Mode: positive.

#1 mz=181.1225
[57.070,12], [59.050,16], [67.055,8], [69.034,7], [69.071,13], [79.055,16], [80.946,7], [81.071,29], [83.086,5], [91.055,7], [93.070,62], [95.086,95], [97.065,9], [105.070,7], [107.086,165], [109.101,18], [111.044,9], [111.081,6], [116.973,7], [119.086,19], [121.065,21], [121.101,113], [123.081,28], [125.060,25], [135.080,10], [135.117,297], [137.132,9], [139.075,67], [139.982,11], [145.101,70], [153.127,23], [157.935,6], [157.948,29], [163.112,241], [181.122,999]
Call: Likely Dihydroactinidiolide, CC1(C)CCCC2(C)OC(=O)C=C12 (C11H16O2, [M+H]+). (p = 0.84). Observed at 7.0 min.
Assigned peaks: m/z 181.122 C11H17O2+ (precursor); m/z 163.112 C11H15O+ (H2O lost); m/z 153.127 C10H17O+ (CO lost); m/z 145.101 C11H13+ (2 H2O lost); m/z 139.075 C8H11O2+ (C3H6 lost); m/z 135.117 C10H15+ (CH2O2 lost); m/z 125.060 C7H9O2+ (C4H8 lost); m/z 123.081 C8H11O+ (C3H6O lost); m/z 121.101 C9H13+ (C2H4O2 lost); m/z 121.065 C8H9O+ (C3H8O lost); m/z 119.086 C9H11+ (C2H6O2 lost); m/z 109.101 C8H13+ (C3H4O2 lost); m/z 107.086 C8H11+ (C3H6O2 lost); m/z 95.086 C7H11+ (C4H6O2 lost); m/z 93.070 C7H9+ (C4H8O2 lost); m/z 81.071 C6H9+; m/z 79.055 C6H7+; m/z 69.071 C5H9+; m/z 59.050 C3H7O+
Chance of each structure for C11H16O2 [M+H]+: Dihydroactinidiolide, CC1(C)CCCC2(C)OC(=O)C=C12: 84%; other: 16%

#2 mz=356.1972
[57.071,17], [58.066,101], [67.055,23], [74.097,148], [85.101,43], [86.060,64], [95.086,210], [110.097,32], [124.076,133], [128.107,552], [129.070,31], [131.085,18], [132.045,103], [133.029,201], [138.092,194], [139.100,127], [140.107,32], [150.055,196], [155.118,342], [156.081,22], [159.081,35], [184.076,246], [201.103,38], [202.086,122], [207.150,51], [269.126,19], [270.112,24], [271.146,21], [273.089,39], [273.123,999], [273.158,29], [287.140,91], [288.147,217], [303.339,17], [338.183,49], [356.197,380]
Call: Tentative composition C20H26N3O3+. (p = 0.53). Observed at 7.1 min.
Assigned peaks: m/z 356.197 C20H26N3O3+ (precursor); m/z 288.147 C16H20N2O3+•; m/z 287.140 C16H19N2O3+ (C4H7N lost); m/z 273.123 C15H17N2O3+ (C5H9N lost); m/z 207.150 C12H19N2O+; m/z 184.076 C12H10NO+; m/z 155.118 C8H15N2O+; m/z 150.055 C8H8NO2+; m/z 138.092 C8H12NO+; m/z 133.029 C8H5O2+; m/z 132.045 C8H6NO+; m/z 128.107 C7H14NO+; m/z 124.076 C7H10NO+; m/z 95.086 C7H11+; m/z 86.060 C4H8NO+; m/z 85.101 C6H13+; m/z 74.097 C4H12N+; m/z 58.066 C3H8N+

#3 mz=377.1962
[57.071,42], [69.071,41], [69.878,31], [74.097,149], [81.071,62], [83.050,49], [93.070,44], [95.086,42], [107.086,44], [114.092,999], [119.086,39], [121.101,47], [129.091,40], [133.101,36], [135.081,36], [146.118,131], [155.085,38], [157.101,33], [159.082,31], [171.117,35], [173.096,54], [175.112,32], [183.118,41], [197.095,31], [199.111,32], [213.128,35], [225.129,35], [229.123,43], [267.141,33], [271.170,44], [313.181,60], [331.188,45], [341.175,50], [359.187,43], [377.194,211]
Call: Tentative composition C21H29O6+. Another ion of the same compound would help confirm this. Some main peaks are unassigned, so the spectrum may be mixed. Observed at 7.2 min.

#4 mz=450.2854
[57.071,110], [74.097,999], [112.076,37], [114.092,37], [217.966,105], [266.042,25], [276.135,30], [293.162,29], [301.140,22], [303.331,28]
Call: Tentative formulas, best first: C25H40NO6+ 0.51. If C25H40NO6+: peaks explained: 74.097 C4H12N+, 57.071 C4H9+. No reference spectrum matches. Observed at 7.2 min.

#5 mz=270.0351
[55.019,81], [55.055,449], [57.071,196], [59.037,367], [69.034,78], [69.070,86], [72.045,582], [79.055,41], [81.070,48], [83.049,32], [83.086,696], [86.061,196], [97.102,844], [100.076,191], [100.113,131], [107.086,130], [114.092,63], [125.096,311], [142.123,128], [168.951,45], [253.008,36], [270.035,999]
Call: Small ions: 72.045 C3H6NO+, 69.070 C5H9+, 69.034 C4H5O+, 57.071 C4H9+, 55.019 C3H3O+. No confident formula. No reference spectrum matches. Observed at 7.0 min.

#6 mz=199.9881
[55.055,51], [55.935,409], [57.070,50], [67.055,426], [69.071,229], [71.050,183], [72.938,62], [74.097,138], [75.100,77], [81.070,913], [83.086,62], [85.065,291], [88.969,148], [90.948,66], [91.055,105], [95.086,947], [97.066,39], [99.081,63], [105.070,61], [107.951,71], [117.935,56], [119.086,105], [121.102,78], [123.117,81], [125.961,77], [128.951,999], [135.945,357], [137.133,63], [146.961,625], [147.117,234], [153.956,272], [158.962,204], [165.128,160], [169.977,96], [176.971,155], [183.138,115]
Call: Likely iron adduct ion: FeC5H8N2O3+. (p = 0.97). Observed at 6.9 min.

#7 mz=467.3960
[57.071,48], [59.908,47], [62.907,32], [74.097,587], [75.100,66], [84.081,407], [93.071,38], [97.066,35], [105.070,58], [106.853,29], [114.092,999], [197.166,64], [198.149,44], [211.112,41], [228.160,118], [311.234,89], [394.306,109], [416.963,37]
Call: Tentative formulas, best first: C26H51N4O3+ 0.75. The first would be C26H50N4O3 as [M+H]+. If C26H51N4O3+: fragments: 311.234 C17H31N2O3+, 228.160 C12H22NO3+, 211.112 C15H15O+, 198.149 C11H20NO2+, 197.166 C11H21N2O+, 114.092 C6H12NO+, 105.070 C8H9+, 84.081 C5H10N+, 74.097 C4H12N+, 57.071 C4H9+. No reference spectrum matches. Observed at 6.9 min.

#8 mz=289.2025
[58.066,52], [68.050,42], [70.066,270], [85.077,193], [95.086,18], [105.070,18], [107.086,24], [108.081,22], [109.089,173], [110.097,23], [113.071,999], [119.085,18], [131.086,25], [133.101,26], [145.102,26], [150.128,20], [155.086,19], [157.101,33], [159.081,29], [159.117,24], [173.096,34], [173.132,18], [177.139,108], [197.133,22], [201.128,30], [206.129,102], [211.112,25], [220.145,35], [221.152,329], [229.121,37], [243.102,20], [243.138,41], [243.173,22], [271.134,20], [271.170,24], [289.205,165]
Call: Small ions: 113.071 C5H9N2O+, 85.077 C4H9N2+, 70.066 C4H8N+. Possible markers: 70.066 (proline immonium). Tentative formulas, best first: C16H25N4O+ 0.45. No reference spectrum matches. Observed at 7.1 min.

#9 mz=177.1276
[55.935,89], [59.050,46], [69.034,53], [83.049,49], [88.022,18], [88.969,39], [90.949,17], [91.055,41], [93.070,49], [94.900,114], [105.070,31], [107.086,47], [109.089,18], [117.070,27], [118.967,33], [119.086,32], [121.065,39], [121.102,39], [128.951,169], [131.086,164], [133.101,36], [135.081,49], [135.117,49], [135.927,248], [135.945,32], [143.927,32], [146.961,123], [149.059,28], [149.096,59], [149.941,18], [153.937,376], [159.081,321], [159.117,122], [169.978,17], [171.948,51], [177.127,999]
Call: Likely formula C12H16O ([M+H]+, ion C12H17O+). Observed at 7.1 min.

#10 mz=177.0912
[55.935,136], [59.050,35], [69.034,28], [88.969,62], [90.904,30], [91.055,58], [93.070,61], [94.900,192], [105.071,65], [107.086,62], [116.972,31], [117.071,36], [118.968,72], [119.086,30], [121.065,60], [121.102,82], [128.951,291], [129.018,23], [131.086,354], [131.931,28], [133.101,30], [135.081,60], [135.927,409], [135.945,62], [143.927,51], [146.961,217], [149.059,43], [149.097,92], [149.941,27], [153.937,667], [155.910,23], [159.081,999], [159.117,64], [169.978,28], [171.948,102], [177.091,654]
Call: Likely formula C11H12O2 ([M+H]+, ion C11H13O2+). Observed at 7.1 min.

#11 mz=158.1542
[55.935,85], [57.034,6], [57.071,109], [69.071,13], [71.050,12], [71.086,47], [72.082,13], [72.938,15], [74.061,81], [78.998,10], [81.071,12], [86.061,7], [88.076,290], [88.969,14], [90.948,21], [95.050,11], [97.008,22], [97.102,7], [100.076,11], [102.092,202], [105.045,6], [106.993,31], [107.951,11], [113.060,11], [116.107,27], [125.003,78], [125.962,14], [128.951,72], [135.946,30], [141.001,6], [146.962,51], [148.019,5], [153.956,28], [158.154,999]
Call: Likely formula C9H19NO ([M+H]+, ion C9H20NO+). A better scan would help confirm this. (p = 0.92). Observed at 7.2 min.
Assigned peaks: m/z 158.154 C9H20NO+ (precursor); m/z 116.107 C6H14NO+ (C3H6 lost); m/z 102.092 C5H12NO+ (C4H8 lost); m/z 88.076 C4H10NO+ (C5H10 lost); m/z 81.071 C6H9+ (C3H11NO lost); m/z 74.061 C3H8NO+ (C6H12 lost); m/z 72.082 C4H10N+ (C5H10O lost); m/z 71.086 C5H11+ (C4H9NO lost); m/z 71.050 C4H7O+ (C5H13N lost); m/z 69.071 C5H9+ (C4H11NO lost); m/z 57.071 C4H9+
Chance of each structure for C9H19NO [M+H]+: Nonanamide, CCCCCCCCC(N)=O: 37%; other: 63%

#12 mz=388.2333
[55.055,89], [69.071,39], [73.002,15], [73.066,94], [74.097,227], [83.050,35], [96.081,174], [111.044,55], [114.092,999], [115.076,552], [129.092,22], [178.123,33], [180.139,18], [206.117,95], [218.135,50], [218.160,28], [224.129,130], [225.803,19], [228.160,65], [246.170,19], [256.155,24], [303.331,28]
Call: Likely formula C19H33NO7 ([M+H]+, ion C19H34NO7+). (p = 0.88). Observed at 7.1 min.
Assigned peaks: m/z 228.160 C12H22NO3+; m/z 224.129 C12H18NO3+; m/z 115.076 C6H11O2+; m/z 114.092 C6H12NO+; m/z 111.044 C6H7O2+; m/z 96.081 C6H10N+; m/z 74.097 C4H12N+; m/z 73.066 C4H9O+; m/z 55.055 C4H7+

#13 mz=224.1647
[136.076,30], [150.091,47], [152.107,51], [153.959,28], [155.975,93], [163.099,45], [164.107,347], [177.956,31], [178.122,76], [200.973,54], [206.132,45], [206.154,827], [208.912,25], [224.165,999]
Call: Likely formula C13H21NO2 ([M+H]+, ion C13H22NO2+). (p = 0.86). Observed at 7.3 min.
Assigned peaks: m/z 224.165 C13H22NO2+ (precursor); m/z 206.154 C13H20NO+ (H2O lost); m/z 164.107 C10H14NO+ (C3H8O lost); m/z 152.107 C9H14NO+ (C4H8O lost); m/z 150.091 C9H12NO+ (C4H10O lost)

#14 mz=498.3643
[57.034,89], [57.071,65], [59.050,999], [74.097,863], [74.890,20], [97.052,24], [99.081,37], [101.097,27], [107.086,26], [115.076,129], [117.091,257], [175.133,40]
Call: Tentative composition C24H52NO9+. This spectrum alone may not be enough to confirm it. (p = 0.59). Observed at 7.2 min.
Assigned peaks: m/z 175.133 C9H19O3+; m/z 117.091 C6H13O2+; m/z 115.076 C6H11O2+; m/z 59.050 C3H7O+; m/z 57.071 C4H9+; m/z 57.034 C3H5O+

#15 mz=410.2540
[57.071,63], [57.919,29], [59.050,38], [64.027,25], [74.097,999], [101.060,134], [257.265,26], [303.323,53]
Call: Tentative composition C22H36NO6+. (p = 0.60). Observed at 7.2 min.
Assigned peaks: m/z 101.060 C5H9O2+; m/z 74.097 C4H12N+; m/z 57.071 C4H9+
Chance of each structure for C22H35NO6 [M+H]+: CCCCNC(=O)C1OC2OC3(CCCCC3)OC2C2OC3(CCCCC3)OC12: 28%; other: 72%

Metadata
Source given for the study: environmental samples
MS platform: Q Exactive HF
Preparation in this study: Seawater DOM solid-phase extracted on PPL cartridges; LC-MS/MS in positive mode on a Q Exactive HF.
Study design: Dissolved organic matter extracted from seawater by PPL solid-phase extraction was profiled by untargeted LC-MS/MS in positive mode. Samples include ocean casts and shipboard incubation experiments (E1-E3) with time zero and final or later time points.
Material: seawater dissolved organic matter
Extract: PPL solid-phase extraction
Method: LC-MS/MS positive mode, Q Exactive HF
Setting: ocean cast 12
Study: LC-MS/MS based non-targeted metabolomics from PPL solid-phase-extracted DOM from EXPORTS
